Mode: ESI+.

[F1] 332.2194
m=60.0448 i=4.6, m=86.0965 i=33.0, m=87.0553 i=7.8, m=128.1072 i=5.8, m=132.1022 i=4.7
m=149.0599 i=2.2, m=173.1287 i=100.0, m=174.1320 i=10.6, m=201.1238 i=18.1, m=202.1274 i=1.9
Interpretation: [M+H]+ of C15H29N3O5; a weak lead is Ser-Ile-Leu, CCC(C)C(NC(=O)C(N)CO)C(=O)NC(CC(C)C)C(=O)O or something close to it. Class: Carboxylic acids and derivatives. Retention 152 s.
Chance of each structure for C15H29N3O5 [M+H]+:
- 0.16 Ser-Ile-Ile, CCC(C)C(NC(=O)C(NC(=O)C(N)CO)C(C)CC)C(=O)O
- 0.10 Ser-Ile-Leu, CCC(C)C(NC(=O)C(N)CO)C(=O)NC(CC(C)C)C(=O)O
- 0.04 Ser-Leu-Leu, CC(C)CC(NC(=O)C(CC(C)C)NC(=O)C(N)CO)C(=O)O
- 0.04 Ser-Leu-Ile, CCC(C)C(NC(=O)C(CC(C)C)NC(=O)C(N)CO)C(=O)O
- 0.66 something else
Peak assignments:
- 60.0448: C2H6NO+
- 86.0965: C5H12N+
- 87.0553: C3H7N2O+
- 128.1072: C7H14NO+
- 132.1022: C6H14NO2+
- 173.1287: C8H17N2O2+
- 201.1238: C9H17N2O3+

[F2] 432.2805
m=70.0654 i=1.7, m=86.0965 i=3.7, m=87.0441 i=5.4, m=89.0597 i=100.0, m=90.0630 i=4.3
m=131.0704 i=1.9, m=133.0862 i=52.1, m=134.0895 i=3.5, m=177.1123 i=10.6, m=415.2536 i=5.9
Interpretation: Likely Nonaethylene glycol, OCCOCCOCCOCCOCCOCCOCCOCCOCCO (C18H38O10, [M+NH4]+). Class: Organooxygen compounds. Retention 151 s.
Chance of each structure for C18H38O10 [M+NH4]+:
- 0.87 Nonaethylene glycol, OCCOCCOCCOCCOCCOCCOCCOCCOCCO
- 0.13 something else
Peak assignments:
- 87.0441: C4H7O2+
- 89.0597: C4H9O2+ (piece *CCOCCO)
- 133.0862: C6H13O3+ (piece *CCOCCOCCO)
- 177.1123: C8H17O4+ (piece *CCOCCOCCOCCO)
- 415.2536: C18H39O10+

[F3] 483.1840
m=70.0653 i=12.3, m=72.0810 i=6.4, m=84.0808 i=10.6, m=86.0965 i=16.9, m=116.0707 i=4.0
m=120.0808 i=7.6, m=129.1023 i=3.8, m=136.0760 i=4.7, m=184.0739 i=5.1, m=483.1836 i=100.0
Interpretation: By mass alone: 136.0760 C8H10NO+, 129.1023 C6H13N2O+, 120.0808 C8H10N+, 116.0707 C5H10NO2+, 86.0965 C5H12N+, 84.0808 C5H10N+, 72.0810 C4H10N+, 70.0653 C4H8N+. Retention 153 s.
